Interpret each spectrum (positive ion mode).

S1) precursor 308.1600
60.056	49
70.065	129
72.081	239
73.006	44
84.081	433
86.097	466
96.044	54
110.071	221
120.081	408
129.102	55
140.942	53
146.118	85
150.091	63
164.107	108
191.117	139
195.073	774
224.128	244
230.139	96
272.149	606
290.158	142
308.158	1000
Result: Fragments with one fitting formula: 164.107 C10H14NO+, 146.118 C7H16NO2+, 120.081 C8H10N+, 110.071 C5H8N3+, 96.044 C5H6NO+, 86.097 C5H12N+, 84.081 C5H10N+, 72.081 C4H10N+, 70.065 C4H8N+. Commonly read as 120.081 (phenylalanine immonium), 110.071 (histidine immonium), 86.097 (leucine or isoleucine immonium), though other structures fit. RT 60 s.

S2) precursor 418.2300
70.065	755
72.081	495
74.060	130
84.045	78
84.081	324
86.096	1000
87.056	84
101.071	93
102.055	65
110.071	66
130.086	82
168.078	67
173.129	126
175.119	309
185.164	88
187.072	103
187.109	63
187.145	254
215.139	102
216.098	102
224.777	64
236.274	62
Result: Ion formula probably C17H32N5O7+. This spectrum alone may not be enough to confirm it. RT 41 s.
Annotated peaks: m/z 70.065 C4H8N+ | m/z 72.081 C4H10N+ | m/z 74.060 C3H8NO+ | m/z 84.045 C4H6NO+ | m/z 84.081 C5H10N+ | m/z 86.096 C5H12N+ | m/z 87.056 C3H7N2O+ | m/z 101.071 C4H9N2O+ | m/z 102.055 C4H8NO2+ | m/z 110.071 C5H8N3+ | m/z 130.086 C6H12NO2+ | m/z 173.129 C8H17N2O2+ | m/z 175.119 C6H15N4O2+ | m/z 185.164 C10H21N2O+ | m/z 187.072 C7H11N2O4+ | m/z 187.145 C9H19N2O2+ | m/z 215.139 C10H19N2O3+ | m/z 216.098 C8H14N3O4+

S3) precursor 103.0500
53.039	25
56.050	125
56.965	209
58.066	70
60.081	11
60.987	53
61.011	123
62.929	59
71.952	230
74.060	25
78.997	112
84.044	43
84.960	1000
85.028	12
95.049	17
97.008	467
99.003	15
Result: Ion formula probably C3H7N2O2+. Much of the strong signal is not assigned to this ion. RT 61 s.

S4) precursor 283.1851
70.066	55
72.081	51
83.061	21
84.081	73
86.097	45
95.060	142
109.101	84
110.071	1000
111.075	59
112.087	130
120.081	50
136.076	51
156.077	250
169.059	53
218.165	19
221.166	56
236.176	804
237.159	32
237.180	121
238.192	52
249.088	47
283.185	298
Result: Fragments with one fitting formula: 112.087 C5H10N3+, 109.101 C8H13+, 95.060 C5H7N2+, 84.081 C5H10N+, 72.081 C4H10N+, 70.066 C4H8N+. RT 43 s.

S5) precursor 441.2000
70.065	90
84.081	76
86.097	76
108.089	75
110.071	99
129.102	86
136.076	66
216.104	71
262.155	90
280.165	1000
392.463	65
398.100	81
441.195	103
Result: Fragments with one fitting formula: 136.076 C8H10NO+, 110.071 C5H8N3+, 86.097 C5H12N+, 84.081 C5H10N+, 70.065 C4H8N+. RT 105 s.

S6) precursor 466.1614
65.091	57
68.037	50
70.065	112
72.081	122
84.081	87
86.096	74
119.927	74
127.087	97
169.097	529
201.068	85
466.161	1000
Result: Fragments with one fitting formula: 169.097 C8H13N2O2+, 127.087 C6H11N2O+, 86.096 C5H12N+, 84.081 C5H10N+, 72.081 C4H10N+, 70.065 C4H8N+. Commonly read as 84.081 (lysine or pipecolate immonium), 70.065 (proline immonium), though other structures fit. Formula candidates: C19H29N3NaO7S+ 0.11. RT 81 s.

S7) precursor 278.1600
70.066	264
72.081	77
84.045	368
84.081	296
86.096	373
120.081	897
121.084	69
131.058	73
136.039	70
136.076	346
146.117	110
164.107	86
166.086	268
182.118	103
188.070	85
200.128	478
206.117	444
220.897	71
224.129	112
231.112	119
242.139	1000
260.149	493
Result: Ion formula probably C12H24NO6+. Another ion of the same compound would help confirm this. RT 68 s.
Annotated peaks: m/z 70.066 C4H8N+ | m/z 72.081 C4H10N+ | m/z 84.045 C4H6NO+ loss of C8H18O5 | m/z 84.081 C5H10N+ loss of C7H14O6 | m/z 86.096 C5H12N+ loss of C7H12O6 | m/z 120.081 C8H10N+ loss of C4H14O6 | m/z 136.039 C7H6NO2+ loss of C5H18O4 | m/z 136.076 C8H10NO+ loss of C4H14O5 | m/z 146.117 C7H16NO2+ loss of C5H8O4 | m/z 164.107 C10H14NO+ loss of C2H10O5 | m/z 166.086 C9H12NO2+ loss of C3H12O4 | m/z 182.118 C10H16NO2+ loss of C2H8O4 | m/z 200.128 C10H18NO3+ loss of C2H6O3 | m/z 206.117 C12H16NO2+ loss of H8O4 | m/z 224.129 C12H18NO3+ loss of 3 H2O | m/z 242.139 C12H20NO4+ loss of 2 H2O | m/z 260.149 C12H22NO5+ loss of H2O

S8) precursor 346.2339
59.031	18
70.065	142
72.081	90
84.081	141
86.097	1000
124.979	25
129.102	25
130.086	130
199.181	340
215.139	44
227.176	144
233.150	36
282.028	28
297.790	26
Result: [M+H]+ of C16H31N3O5; a weak lead is Leu-Leu-Thr, CC(C)CC(N)C(=O)NC(CC(C)C)C(=O)NC(C(=O)O)C(C)O or something close to it. RT 95 s.
Annotated peaks: m/z 70.065 C4H8N+ | m/z 72.081 C4H10N+ | m/z 84.081 C5H10N+ | m/z 86.097 C5H12N+ | m/z 130.086 C6H12NO2+ | m/z 199.181 C11H23N2O+ loss of C5H9NO4 | m/z 215.139 C10H19N2O3+ loss of C6H13NO2 | m/z 227.176 C12H23N2O2+ loss of C4H9NO3

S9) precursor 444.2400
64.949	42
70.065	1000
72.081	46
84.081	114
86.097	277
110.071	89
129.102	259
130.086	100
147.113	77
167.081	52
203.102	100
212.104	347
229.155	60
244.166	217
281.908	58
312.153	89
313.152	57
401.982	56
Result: Fragments with one fitting formula: 147.113 C6H15N2O2+, 130.086 C6H12NO2+, 110.071 C5H8N3+, 86.097 C5H12N+, 84.081 C5H10N+, 70.065 C4H8N+. Commonly read as 86.097 (leucine or isoleucine immonium), 70.065 (proline immonium), though other structures fit. RT 63 s.

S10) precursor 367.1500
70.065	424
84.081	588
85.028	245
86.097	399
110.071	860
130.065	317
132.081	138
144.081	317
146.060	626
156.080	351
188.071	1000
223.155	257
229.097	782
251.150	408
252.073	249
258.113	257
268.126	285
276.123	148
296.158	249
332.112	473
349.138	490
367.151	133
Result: [M+H]+ of C17H22N2O7; a weak lead is 1-beta-D-Glucopyranosyl-L-tryptophan, NC(Cc1cn(C2OC(CO)C(O)C(O)C2O)c2ccccc12)C(=O)O or something close to it. RT 46 s.
Annotated peaks: m/z 70.065 C4H8N+ | m/z 84.081 C5H10N+ | m/z 85.028 C4H5O2+ | m/z 86.097 C5H12N+ | m/z 130.065 C9H8N+ | m/z 132.081 C9H10N+ | m/z 144.081 C10H10N+ | m/z 146.060 C9H8NO+ | m/z 156.080 C11H10N+ | m/z 188.071 C11H10NO2+ loss of C6H13NO5 | m/z 229.097 C13H13N2O2+ loss of C4H10O5 | m/z 252.073 C11H12N2O5+• | m/z 258.113 C15H16NO3+ loss of C2H7NO4 | m/z 276.123 C15H18NO4+ loss of C2H5NO3 | m/z 332.112 C17H18NO6+ loss of H2O + NH3 | m/z 349.138 C17H21N2O6+ loss of H2O | m/z 367.151 C17H23N2O7+ precursor
Candidates for C17H22N2O7 [M+H]+, with the chance of each: 1-beta-D-Glucopyranosyl-L-tryptophan, NC(Cc1cn(C2OC(CO)C(O)C(O)C2O)c2ccccc12)C(=O)O, p=0.16 | Tryptophan 2-C-mannoside, NC(Cc1c(C2OC(CO)C(O)C(O)C2O)[nH]c2ccccc12)C(=O)O, p=0.11 | not listed, p=0.73

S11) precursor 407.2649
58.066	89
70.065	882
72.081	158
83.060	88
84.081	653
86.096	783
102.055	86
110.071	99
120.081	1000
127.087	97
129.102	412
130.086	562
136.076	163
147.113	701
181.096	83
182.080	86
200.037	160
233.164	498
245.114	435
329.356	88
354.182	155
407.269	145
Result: [M+H]+ of C21H34N4O4; a weak lead is FIK, CCC(C)C(NC(=O)C(N)Cc1ccccc1)C(=O)NC(CCCCN)C(=O)O or something close to it. RT 41 s.
Annotated peaks: m/z 58.066 C3H8N+ | m/z 70.065 C4H8N+ | m/z 72.081 C4H10N+ | m/z 83.060 C4H7N2+ | m/z 84.081 C5H10N+ | m/z 86.096 C5H12N+ | m/z 102.055 C4H8NO2+ | m/z 110.071 C5H8N3+ | m/z 120.081 C8H10N+ | m/z 127.087 C6H11N2O+ | m/z 129.102 C6H13N2O+ | m/z 130.086 C6H12NO2+ | m/z 136.076 C8H10NO+ | m/z 147.113 C6H15N2O2+ | m/z 181.096 C9H13N2O2+ | m/z 233.164 C14H21N2O+ loss of C7H14N2O3 | m/z 407.269 C21H35N4O4+ precursor
Candidates for C21H34N4O4 [M+H]+, with the chance of each: phenylalanylleucyllysine, CC(C)CC(NC(=O)C(N)Cc1ccccc1)C(=O)NC(CCCCN)C(=O)O, p=0.19 | FIK, CCC(C)C(NC(=O)C(N)Cc1ccccc1)C(=O)NC(CCCCN)C(=O)O, p=0.13 | leucylphenylalanyllysine, CC(C)CC(N)C(=O)NC(Cc1ccccc1)C(=O)NC(CCCCN)C(=O)O, p=0.03 | not listed, p=0.65

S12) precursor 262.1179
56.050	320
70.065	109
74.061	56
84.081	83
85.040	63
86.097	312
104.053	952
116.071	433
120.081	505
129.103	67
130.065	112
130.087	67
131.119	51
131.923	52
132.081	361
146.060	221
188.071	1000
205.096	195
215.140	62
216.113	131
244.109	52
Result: [M+H]+ of C13H15N3O3; a weak lead is Glycyl-tryptophan, NCC(=O)NC(Cc1c[nH]c2ccccc12)C(=O)O or something close to it. RT 106 s.
Annotated peaks: m/z 56.050 C3H6N+ | m/z 70.065 C4H8N+ loss of C9H8N2O3 | m/z 74.061 C3H8NO+ loss of C10H8N2O2 | m/z 84.081 C5H10N+ loss of C8H6N2O3 | m/z 85.040 C3H5N2O+ loss of C10H11NO2 | m/z 86.097 C5H12N+ loss of C8H4N2O3 | m/z 116.071 C5H10NO2+ loss of C8H6N2O | m/z 120.081 C8H10N+ loss of C5H6N2O3 | m/z 130.065 C9H8N+ loss of C4H8N2O3 | m/z 130.087 C6H12NO2+ loss of C7H4N2O | m/z 132.081 C9H10N+ loss of C4H6N2O3 | m/z 146.060 C9H8NO+ loss of C4H8N2O2 | m/z 188.071 C11H10NO2+ loss of C2H6N2O | m/z 205.096 C11H13N2O2+ loss of C2H3NO | m/z 216.113 C12H14N3O+ loss of CH2O2 | m/z 244.109 C13H14N3O2+ loss of H2O
Candidates for C13H15N3O3 [M+H]+, with the chance of each: Glycyl-tryptophan, NCC(=O)NC(Cc1c[nH]c2ccccc12)C(=O)O, p=0.70 | not listed, p=0.30

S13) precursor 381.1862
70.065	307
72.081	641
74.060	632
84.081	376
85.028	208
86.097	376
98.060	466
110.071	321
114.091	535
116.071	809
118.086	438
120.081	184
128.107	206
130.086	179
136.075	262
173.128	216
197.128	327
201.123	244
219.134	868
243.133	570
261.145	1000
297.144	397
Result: C15H29N2O9+; most likely C15H28N2O9 as [M+H]+. No structure assigned. RT 34 s.
Annotated peaks: m/z 70.065 C4H8N+ | m/z 72.081 C4H10N+ | m/z 74.060 C3H8NO+ | m/z 84.081 C5H10N+ | m/z 85.028 C4H5O2+ | m/z 86.097 C5H12N+ | m/z 98.060 C5H8NO+ | m/z 114.091 C6H12NO+ | m/z 116.071 C5H10NO2+ | m/z 118.086 C5H12NO2+ | m/z 120.081 C8H10N+ | m/z 128.107 C7H14NO+ | m/z 130.086 C6H12NO2+ | m/z 136.075 C8H10NO+ | m/z 173.128 C8H17N2O2+ | m/z 197.128 C10H17N2O2+ loss of C5H12O7 | m/z 201.123 C9H17N2O3+ loss of C6H12O6 | m/z 219.134 C9H19N2O4+ loss of C6H10O5 | m/z 243.133 C11H19N2O4+ loss of C4H10O5 | m/z 261.145 C11H21N2O5+ loss of C4H8O4 | m/z 297.144 C14H21N2O5+ loss of CH8O4

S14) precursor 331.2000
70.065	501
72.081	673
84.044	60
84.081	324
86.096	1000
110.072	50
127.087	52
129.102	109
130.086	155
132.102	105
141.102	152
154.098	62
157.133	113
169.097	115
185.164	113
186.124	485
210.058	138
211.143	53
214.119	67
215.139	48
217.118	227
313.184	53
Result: Fragments with one fitting formula: 169.097 C8H13N2O2+, 157.133 C8H17N2O+, 154.098 C7H12N3O+, 141.102 C7H13N2O+, 132.102 C6H14NO2+, 130.086 C6H12NO2+, 129.102 C6H13N2O+, 127.087 C6H11N2O+, 86.096 C5H12N+, 84.081 C5H10N+, 84.044 C4H6NO+, 72.081 C4H10N+, 70.065 C4H8N+. Commonly read as 86.096 (leucine or isoleucine immonium), 84.081 (lysine or pipecolate immonium), 70.065 (proline immonium), though other structures fit. RT 43 s.

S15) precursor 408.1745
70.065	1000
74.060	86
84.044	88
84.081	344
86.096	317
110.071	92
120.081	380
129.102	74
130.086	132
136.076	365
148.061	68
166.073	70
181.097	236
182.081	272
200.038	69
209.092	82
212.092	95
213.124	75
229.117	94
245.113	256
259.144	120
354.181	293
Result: [M+H]+ of C19H25N3O7; a weak lead is Glu-Pro-Tyr, NC(CCC(=O)O)C(=O)N1CCCC1C(=O)NC(Cc1ccc(O)cc1)C(=O)O or something close to it. RT 45 s.
Annotated peaks: m/z 70.065 C4H8N+ | m/z 74.060 C3H8NO+ | m/z 84.044 C4H6NO+ | m/z 84.081 C5H10N+ | m/z 86.096 C5H12N+ | m/z 110.071 C5H8N3+ | m/z 120.081 C8H10N+ | m/z 129.102 C6H13N2O+ | m/z 130.086 C6H12NO2+ | m/z 136.076 C8H10NO+ | m/z 148.061 C5H10NO4+ | m/z 181.097 C9H13N2O2+ | m/z 182.081 C9H12NO3+ | m/z 209.092 C10H13N2O3+ loss of C9H13NO4 | m/z 212.092 C10H14NO4+ loss of C9H12N2O3 | m/z 213.124 C10H17N2O3+ loss of C9H9NO4 | m/z 245.113 C10H17N2O5+ loss of C9H9NO2 | m/z 259.144 C15H19N2O2+ loss of C4H7NO5
Candidates for C19H25N3O7 [M+H]+, with the chance of each: Glu-Pro-Tyr, NC(CCC(=O)O)C(=O)N1CCCC1C(=O)NC(Cc1ccc(O)cc1)C(=O)O, p=0.62 | not listed, p=0.38

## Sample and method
Sample origin: Mus musculus
Instrument: Q Exactive
Method: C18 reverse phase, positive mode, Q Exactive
Material: stool
Treatment: BBS (control)
Latitude and longitude as deposited: 42.06 N, 87.67 W
Extract: methanol-water (1:1)
Strain: C57BL/6N
Time: necropsy
Sleep: sleep deprivation
Dataset: ONR Primary - Stool
Tags: sleep, GNPS, ONR, Stool, Metabolomics
Repository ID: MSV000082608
